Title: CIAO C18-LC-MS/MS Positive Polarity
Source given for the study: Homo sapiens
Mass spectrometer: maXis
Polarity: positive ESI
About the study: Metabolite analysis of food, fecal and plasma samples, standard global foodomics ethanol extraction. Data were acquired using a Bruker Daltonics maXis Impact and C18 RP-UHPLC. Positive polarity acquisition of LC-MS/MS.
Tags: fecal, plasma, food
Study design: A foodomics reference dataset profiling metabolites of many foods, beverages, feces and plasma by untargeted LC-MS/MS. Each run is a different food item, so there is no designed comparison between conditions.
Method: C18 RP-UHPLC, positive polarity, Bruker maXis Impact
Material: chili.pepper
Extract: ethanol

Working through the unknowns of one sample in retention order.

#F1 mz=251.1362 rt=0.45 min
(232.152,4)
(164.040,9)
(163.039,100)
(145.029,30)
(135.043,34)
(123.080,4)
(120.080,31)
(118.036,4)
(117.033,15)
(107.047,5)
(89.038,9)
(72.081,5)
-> Ion formula probably C11H20N2NaO3+. Another ion of the same compound would help confirm this. Some main peaks are unassigned, so the spectrum may be mixed.

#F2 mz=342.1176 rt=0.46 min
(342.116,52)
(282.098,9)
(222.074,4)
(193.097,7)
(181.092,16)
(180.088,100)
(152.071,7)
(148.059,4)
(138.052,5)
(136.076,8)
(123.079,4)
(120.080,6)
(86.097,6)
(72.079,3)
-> Fragments with one fitting formula: 86.097 C5H12N+. No confident formula. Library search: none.

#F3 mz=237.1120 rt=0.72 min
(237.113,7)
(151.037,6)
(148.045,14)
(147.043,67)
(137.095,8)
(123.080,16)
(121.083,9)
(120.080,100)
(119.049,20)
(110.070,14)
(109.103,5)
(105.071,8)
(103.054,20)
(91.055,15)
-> Losses from the precursor: C6H10O4 to 91.055. Fragments with one fitting formula: 120.080 C8H10N+, 103.054 C8H7+, 91.055 C7H7+. No confident formula. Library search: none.

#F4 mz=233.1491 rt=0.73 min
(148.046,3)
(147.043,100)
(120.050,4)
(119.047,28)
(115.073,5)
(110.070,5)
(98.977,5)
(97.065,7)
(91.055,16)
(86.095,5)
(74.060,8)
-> The ion is C10H21N2O4+. A better scan would help confirm this. Some main peaks are unassigned, so the spectrum may be mixed.

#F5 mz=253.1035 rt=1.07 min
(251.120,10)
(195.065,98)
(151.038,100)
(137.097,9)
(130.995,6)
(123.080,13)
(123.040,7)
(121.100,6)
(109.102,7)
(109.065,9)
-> Fragments with one fitting formula: 137.097 C9H13O+, 109.102 C8H13+, 109.065 C7H9O+. No confident formula. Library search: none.

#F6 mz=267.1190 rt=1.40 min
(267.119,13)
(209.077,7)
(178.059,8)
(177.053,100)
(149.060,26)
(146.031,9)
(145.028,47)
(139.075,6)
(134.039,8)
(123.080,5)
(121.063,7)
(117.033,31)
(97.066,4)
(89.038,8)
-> Fragments with one fitting formula: 89.038 C7H5+. No confident formula. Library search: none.

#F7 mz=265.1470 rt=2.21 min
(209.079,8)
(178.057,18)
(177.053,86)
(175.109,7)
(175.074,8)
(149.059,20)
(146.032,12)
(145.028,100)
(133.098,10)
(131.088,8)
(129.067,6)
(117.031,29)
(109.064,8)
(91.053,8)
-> No confident formula. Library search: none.

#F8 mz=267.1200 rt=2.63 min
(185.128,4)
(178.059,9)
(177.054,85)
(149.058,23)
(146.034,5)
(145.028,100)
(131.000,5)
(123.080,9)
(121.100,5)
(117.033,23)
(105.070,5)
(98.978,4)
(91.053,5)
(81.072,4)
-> No confident formula. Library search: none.

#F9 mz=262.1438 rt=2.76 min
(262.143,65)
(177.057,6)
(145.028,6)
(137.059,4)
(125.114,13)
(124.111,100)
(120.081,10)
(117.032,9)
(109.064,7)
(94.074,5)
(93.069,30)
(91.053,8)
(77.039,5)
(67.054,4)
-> [M+H]+ of C15H19NO3; a weak lead is Cochlearine, CN1C2CCC1CC(OC(=O)c1cccc(O)c1)C2 or something close to it. Estimated probability 0.52.
Assigned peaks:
- 77.039 C6H5+
- 91.053 C7H7+
- 93.069 C7H9+
- 109.064 C7H9O+
- 117.032 C8H5O+
- 120.081 C8H10N+
- 124.111 C8H14N+
- 145.028 C9H5O2+
- 262.143 precursor
Possible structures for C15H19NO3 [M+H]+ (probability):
- Cochlearine, CN1C2CCC1CC(OC(=O)c1cccc(O)c1)C2 38%
- O-(4-Hydroxybenzoyl)tropine, CN1C2CCC1CC(OC(=O)c1ccc(O)cc1)C2 30%
- something else 32%

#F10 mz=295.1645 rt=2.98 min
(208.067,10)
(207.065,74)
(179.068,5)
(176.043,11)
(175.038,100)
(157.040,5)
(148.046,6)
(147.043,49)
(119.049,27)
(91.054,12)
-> The ion is C15H23N2O4+. Estimated probability 0.99.
Assigned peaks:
- 91.054 C7H7+
- 119.049 C8H7O+
- 147.043 C9H7O2+
- 157.040 C9H5N2O+
- 179.068 C10H11O3+
- 207.065 C11H11O4+

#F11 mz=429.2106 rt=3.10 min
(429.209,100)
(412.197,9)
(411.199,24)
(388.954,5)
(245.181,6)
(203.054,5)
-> Ion formula probably C19H34NaO9+. Another ion of the same compound would help confirm this. Estimated probability 0.87.
Assigned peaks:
- 203.054 C8H11O6+
- 411.199 C19H32NaO8+
- 429.209 precursor

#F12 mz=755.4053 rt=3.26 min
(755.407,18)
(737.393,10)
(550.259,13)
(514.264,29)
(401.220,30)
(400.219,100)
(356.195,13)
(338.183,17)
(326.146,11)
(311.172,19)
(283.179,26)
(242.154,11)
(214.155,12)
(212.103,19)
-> Losses from the precursor: H2O to 737.393. Candidate ion formulas, none certain: C48H55N2O6+ 0.19. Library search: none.

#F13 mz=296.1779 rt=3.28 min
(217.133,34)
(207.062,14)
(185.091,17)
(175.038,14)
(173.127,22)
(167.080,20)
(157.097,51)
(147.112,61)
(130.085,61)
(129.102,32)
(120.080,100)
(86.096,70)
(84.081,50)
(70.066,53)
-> Fragments with one fitting formula: 86.096 C5H12N+, 84.081 C5H10N+, 70.066 C4H8N+. No confident formula. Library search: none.

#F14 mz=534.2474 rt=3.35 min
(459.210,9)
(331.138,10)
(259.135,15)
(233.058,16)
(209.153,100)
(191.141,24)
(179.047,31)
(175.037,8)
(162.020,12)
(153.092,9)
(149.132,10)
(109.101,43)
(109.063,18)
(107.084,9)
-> C23H40N3O9S+; most likely C23H39N3O9S as [M+H]+. No structure assigned. Estimated probability 0.86.
Assigned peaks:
- 109.101 C8H13+
- 149.132 C11H17+
- 162.020 C5H8NO3S+
- 191.141 C13H19O+
- 209.153 C13H21O2+
- 259.135 C13H23O3S+
- 459.210 C21H35N2O7S+

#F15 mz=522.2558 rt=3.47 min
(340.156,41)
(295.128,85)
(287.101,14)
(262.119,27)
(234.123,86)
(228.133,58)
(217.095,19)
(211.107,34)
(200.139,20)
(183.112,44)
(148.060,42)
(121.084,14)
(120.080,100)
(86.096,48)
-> Fragments with one fitting formula: 86.096 C5H12N+. No confident formula. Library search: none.

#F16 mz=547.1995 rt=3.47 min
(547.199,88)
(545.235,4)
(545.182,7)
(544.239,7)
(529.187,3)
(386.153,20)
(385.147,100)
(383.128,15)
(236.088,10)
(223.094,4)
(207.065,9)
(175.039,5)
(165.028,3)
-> Ion formula probably C22H36NaO14+. Estimated probability 0.53.
Assigned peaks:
- 175.039 C10H7O3+
- 207.065 C11H11O4+
- 223.094 C10H16NaO4+
- 383.128 C16H24NaO9+
- 547.199 precursor

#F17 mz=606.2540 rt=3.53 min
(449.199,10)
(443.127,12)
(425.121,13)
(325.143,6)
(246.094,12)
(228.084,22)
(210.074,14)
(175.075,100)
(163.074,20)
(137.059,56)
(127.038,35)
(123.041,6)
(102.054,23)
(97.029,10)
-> Ion formula probably C28H41NNaO12+. Another ion of the same compound would help confirm this. Estimated probability 0.84.
Assigned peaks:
- 97.029 C5H5O2+
- 102.054 C4H8NO2+
- 123.041 C5H8NaO2+
- 127.038 C6H7O3+
- 137.059 C8H9O2+
- 163.074 C10H11O2+
- 175.075 C11H11O2+
- 325.143 C20H21O4+
- 443.127 C21H24NaO9+

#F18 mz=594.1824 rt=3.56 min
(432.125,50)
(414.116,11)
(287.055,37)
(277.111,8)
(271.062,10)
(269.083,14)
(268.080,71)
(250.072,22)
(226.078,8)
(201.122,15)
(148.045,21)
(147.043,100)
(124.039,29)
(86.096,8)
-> C27H32NO14+; most likely C27H31NO14 as [M+H]+. No structure assigned. Estimated probability 0.90.
Assigned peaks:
- 86.096 C5H12N+
- 124.039 C6H6NO2+
- 147.043 C9H7O2+
- 250.072 C12H12NO5+
- 268.080 C12H14NO6+
- 287.055 C15H11O6+
- 414.116 C21H20NO8+

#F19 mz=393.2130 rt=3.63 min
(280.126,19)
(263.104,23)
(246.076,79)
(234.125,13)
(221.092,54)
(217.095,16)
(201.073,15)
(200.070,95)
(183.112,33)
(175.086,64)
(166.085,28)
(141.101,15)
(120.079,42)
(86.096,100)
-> Ion formula probably C19H29N4O5+. A better scan would help confirm this. Estimated probability 0.66.
Assigned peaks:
- 86.096 C5H12N+
- 120.079 C8H10N+
- 141.101 C7H13N2O+
- 166.085 C9H12NO2+
- 175.086 C10H11N2O+
- 183.112 C9H15N2O2+
- 200.070 C12H10NO2+
- 217.095 C12H13N2O2+
- 221.092 C11H13N2O3+
- 246.076 C13H12NO4+
- 280.126 C13H18N3O4+

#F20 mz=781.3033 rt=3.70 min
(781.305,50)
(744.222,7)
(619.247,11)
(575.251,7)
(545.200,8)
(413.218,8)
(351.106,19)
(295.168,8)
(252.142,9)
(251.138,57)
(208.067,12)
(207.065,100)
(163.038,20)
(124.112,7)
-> Losses from the precursor: C6H10O5 to 619.247. Fragments with one fitting formula: 124.112 C8H14N+. No confident formula. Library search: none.

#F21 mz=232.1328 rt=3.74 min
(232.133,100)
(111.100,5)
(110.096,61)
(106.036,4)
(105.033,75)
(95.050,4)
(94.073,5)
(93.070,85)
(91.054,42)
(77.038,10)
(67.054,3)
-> [M+H]+ of C14H17NO2, probably [(1R,5S)-8-azabicyclo[3.2.1]octan-3-yl] benzoate, O=C(OC1CC2CCC(C1)N2)c1ccccc1. Class: Benzene and substituted derivatives. Estimated probability 0.70.
Assigned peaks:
- 77.038 C6H5+ phenyl
- 91.054 C7H7+
- 93.070 C7H9+
- 95.050 C6H7O+
- 105.033 C7H5O+ benzoyl
- 110.096 C7H12N+
- 232.133 precursor
Possible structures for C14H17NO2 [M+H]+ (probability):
- [(1R,5S)-8-azabicyclo[3.2.1]octan-3-yl] benzoate, O=C(OC1CC2CCC(C1)N2)c1ccccc1 70%
- something else 30%

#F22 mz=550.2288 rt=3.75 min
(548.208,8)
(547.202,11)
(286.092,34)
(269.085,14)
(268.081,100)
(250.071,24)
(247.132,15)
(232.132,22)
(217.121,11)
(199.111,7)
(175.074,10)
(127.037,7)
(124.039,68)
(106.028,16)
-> C27H36NO11+; most likely C27H35NO11 as [M+H]+. No structure assigned. Estimated probability 0.86.
Assigned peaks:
- 106.028 C6H4NO+
- 124.039 C6H6NO2+
- 127.037 C6H7O3+
- 175.074 C11H11O2+
- 199.111 C14H15O+
- 217.121 C14H17O2+
- 232.132 C14H18NO2+
- 247.132 C15H19O3+
- 250.071 C12H12NO5+
- 268.081 C12H14NO6+
- 286.092 C12H16NO7+

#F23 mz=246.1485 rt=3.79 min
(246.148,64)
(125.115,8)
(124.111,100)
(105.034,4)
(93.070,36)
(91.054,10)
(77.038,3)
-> [M+H]+ of C15H19NO2; best candidate, uncertain: 3beta-Benzoyloxytropane, CN1C2CCC1CC(OC(=O)c1ccccc1)C2. Estimated probability 0.65.
Assigned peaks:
- 91.054 C7H7+
- 93.070 C7H9+
- 105.034 C7H5O+
- 124.111 C8H14N+
- 246.148 precursor
Possible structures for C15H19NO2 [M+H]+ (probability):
- 3beta-Benzoyloxytropane, CN1C2CCC1CC(OC(=O)c1ccccc1)C2 65%
- something else 35%

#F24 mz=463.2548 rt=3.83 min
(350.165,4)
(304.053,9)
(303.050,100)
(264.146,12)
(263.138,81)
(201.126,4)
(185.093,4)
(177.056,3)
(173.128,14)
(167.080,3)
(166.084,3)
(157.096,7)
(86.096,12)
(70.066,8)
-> C23H35N4O6+; most likely C23H34N4O6 as [M+H]+. No structure assigned. A better scan would help confirm this. Estimated probability 0.74.
Assigned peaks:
- 70.066 C4H8N+
- 86.096 C5H12N+
- 157.096 C7H13N2O2+
- 173.128 C8H17N2O2+
- 263.138 C14H19N2O3+

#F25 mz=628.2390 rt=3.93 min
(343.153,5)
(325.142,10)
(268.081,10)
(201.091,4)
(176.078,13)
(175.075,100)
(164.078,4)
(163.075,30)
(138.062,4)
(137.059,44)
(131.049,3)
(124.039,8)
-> C32H38NO12+; most likely C32H37NO12 as [M+H]+. No structure assigned. Estimated probability 0.70.
Assigned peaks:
- 124.039 C6H6NO2+
- 137.059 C8H9O2+
- 163.075 C10H11O2+
- 175.075 C11H11O2+
- 268.081 C12H14NO6+
- 325.142 C20H21O4+
- 343.153 C20H23O5+

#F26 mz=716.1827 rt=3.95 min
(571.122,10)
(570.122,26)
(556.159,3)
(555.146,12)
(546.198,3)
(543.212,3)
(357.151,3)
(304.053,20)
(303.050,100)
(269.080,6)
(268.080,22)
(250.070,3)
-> Losses from the precursor: C6H10O4 to 570.122. Candidate ion formulas, none certain: C33H34NO17+ 0.36. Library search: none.

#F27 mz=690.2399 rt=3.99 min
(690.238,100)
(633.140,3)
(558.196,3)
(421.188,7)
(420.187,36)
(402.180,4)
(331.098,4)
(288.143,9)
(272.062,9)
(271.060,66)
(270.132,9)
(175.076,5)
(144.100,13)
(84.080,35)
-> Fragments with one fitting formula: 84.080 C5H10N+. Candidate ion formulas, none certain: C33H40NO15+ 0.26. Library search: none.

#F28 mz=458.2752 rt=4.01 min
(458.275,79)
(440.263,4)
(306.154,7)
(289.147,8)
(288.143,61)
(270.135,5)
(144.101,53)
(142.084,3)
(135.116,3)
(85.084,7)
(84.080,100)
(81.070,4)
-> Candidate ion formulas, none certain: C23H40NO8+ 0.89. The first would be C23H39NO8 as [M+H]+. Assuming C23H40NO8+: fragments: 440.263 C23H38NO7+, 306.154 C13H24NO7+, 288.143 C13H22NO6+, 270.135 C13H20NO5+, 144.101 C7H14NO2+, 84.080 C5H10N+. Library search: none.

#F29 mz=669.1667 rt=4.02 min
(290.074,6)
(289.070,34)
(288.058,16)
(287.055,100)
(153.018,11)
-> Ion formula probably C29H33O18+. Estimated probability 0.87.
Assigned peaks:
- 153.018 C7H5O4+
- 287.055 C15H11O6+
- 289.070 C15H13O6+
